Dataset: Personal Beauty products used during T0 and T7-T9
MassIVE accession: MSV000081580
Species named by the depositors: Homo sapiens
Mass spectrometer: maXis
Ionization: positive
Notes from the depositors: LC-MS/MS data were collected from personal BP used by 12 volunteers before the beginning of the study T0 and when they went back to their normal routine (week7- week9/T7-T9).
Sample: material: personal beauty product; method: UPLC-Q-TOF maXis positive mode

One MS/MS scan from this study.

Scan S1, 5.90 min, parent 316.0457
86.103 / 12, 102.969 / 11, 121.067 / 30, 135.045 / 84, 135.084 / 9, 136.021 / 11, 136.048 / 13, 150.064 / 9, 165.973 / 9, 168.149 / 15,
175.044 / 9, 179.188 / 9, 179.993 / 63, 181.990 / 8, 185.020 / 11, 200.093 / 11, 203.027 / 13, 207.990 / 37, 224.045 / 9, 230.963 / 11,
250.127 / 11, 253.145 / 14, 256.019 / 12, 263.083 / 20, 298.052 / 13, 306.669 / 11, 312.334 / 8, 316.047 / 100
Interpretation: Ion formula probably C16H14NO2S2+.
